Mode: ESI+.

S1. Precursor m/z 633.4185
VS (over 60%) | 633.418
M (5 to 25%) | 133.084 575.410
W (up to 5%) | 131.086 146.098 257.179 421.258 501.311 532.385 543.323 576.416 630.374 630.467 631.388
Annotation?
Tentative composition C31H62NaO11+. A better scan would help confirm this. Retention 414 s.

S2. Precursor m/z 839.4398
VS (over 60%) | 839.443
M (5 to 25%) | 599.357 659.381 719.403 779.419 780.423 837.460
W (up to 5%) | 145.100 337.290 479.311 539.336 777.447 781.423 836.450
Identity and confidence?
Precursor loses C2H4O2 to 779.419. Low-mass fragments fit 145.100 C11H13+. Formula: undetermined. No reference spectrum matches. Retention 416 s.

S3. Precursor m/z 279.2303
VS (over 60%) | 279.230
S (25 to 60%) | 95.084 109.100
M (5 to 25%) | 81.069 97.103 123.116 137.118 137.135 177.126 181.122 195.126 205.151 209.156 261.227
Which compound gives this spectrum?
The ion is C18H31O2+. Retention 416 s.

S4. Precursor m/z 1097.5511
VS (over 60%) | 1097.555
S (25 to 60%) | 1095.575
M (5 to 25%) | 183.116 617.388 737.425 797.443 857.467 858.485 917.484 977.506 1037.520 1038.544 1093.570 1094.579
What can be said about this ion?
Precursor loses C2H4O2 to 1037.520, C6H12O6 to 917.484. Formula: undetermined. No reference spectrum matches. Retention 415 s.

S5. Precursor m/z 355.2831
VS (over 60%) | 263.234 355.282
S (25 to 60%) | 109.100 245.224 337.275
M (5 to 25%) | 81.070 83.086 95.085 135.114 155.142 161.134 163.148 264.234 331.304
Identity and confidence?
C21H39O4+; most likely C21H38O4 as [M+H]+. No structure assigned. Retention 412 s.
Annotated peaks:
  m/z 355.282 C21H39O4+ precursor
  m/z 263.234 C18H31O+ loss of C3H8O3
  m/z 245.224 C18H29+ loss of C3H10O4
  m/z 163.148 C12H19+ loss of C9H20O4
  m/z 155.142 C10H19O+
  m/z 135.114 C10H15+
  m/z 109.100 C8H13+
  m/z 95.085 C7H11+
  m/z 81.070 C6H9+

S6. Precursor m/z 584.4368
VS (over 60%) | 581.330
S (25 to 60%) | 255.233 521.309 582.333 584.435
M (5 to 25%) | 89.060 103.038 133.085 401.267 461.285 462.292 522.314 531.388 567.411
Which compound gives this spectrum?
The ion is C29H62NO10+. A better scan would help confirm this. Much of the strong signal is not assigned to this ion. Retention 413 s.

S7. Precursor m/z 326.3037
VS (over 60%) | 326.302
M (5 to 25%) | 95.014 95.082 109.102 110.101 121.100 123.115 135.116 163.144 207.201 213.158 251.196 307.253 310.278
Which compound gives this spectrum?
The ion is C20H40NO2+. Retention 414 s.

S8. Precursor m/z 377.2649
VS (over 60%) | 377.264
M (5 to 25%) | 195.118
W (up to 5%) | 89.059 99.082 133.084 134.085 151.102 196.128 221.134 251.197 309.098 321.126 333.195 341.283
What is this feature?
Tentative composition C21H38NaO4+. This ion alone may not settle the call. Retention 412 s.

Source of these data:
Organism: Homo sapiens
Mass spectrometer: maXis impact HD
Preparation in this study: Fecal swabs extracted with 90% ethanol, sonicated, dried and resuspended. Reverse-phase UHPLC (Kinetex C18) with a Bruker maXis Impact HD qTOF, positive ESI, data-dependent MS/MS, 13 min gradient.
Extract: 90% ethanol-water
Method: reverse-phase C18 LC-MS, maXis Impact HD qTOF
Material: stool (fecal swab)
Project: American Gut Phase 1 - Metabolomics
